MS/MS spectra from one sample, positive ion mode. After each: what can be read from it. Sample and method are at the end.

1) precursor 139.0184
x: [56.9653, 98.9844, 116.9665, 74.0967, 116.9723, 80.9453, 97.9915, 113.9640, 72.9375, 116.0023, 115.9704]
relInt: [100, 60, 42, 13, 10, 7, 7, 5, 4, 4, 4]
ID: Likely calcium adduct ion: CaC4H7N2O+. (p = 0.55). RT = 47 s

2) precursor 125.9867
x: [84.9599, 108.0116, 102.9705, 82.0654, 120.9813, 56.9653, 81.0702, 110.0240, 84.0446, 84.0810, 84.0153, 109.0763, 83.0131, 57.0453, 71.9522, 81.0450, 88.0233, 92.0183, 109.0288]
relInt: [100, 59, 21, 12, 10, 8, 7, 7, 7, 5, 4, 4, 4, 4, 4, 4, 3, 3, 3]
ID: No annotation. RT = 48 s

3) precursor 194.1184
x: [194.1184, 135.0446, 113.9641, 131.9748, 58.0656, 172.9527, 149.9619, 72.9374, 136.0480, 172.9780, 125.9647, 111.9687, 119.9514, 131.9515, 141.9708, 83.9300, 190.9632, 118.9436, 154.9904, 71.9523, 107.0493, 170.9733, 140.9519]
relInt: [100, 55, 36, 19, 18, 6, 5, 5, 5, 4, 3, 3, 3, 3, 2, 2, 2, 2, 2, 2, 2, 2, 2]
annotation: ["C11H16NO2+ (precursor)", "C8H7O2+ loss of C3H9N", null, null, "C3H8N+", null, null, null, null, null, null, null, null, null, null, null, null, null, null, null, null, null, null]
ID: Likely formula C11H15NO2 ([M+H]+, ion C11H16NO2+). (p = 0.72). RT = 51 s

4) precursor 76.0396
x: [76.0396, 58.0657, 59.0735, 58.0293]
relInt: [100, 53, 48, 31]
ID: Ion formula probably C2H6NO2+. RT = 52 s

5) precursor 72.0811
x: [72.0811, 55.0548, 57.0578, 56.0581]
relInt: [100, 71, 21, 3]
annotation: ["C4H10N+ (precursor)", "C4H7+ loss of NH3", null, null]
ID: Composition C4H10N+; not identified further. (p = 1.00). RT = 53 s

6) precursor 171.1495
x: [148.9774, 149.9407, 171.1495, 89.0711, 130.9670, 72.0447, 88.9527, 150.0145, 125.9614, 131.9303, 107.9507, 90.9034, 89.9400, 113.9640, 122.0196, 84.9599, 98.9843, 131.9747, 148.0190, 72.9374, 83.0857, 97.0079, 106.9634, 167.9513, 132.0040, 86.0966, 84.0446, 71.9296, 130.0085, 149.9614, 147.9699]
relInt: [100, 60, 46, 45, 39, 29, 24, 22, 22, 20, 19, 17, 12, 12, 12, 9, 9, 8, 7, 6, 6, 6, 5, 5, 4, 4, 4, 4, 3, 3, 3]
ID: Ion formula probably C9H19N2O+. Much of the strong signal is not assigned to this ion. RT = 53 s

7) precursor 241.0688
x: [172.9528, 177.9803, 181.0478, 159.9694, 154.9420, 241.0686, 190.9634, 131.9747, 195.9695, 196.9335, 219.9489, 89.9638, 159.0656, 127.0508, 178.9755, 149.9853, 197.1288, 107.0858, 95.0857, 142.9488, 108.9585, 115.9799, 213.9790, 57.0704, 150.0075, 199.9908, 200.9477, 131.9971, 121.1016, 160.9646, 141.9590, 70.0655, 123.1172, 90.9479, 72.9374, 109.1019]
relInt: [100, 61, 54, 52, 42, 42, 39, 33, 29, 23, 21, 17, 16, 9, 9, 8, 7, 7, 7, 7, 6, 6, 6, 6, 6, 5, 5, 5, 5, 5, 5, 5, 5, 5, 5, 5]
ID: Composition C9H14NaO6+; not identified further. Much of the strong signal is not assigned to this ion. RT = 54 s

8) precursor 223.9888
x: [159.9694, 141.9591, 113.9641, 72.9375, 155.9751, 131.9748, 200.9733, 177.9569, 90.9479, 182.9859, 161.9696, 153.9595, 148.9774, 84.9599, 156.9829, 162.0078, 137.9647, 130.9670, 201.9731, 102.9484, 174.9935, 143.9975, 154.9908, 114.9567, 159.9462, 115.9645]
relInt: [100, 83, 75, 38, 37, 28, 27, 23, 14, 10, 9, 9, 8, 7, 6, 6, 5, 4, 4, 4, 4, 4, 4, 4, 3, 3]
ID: Reads as inorganic or metal-containing ion. (p = 0.80). RT = 55 s

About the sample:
Organism: Mus musculus
Acquired on: Q Exactive
Study design: Mice were raised for 10 weeks under normal oxygen or intermittent hypoxia.
Material: pulmonary artery
Project: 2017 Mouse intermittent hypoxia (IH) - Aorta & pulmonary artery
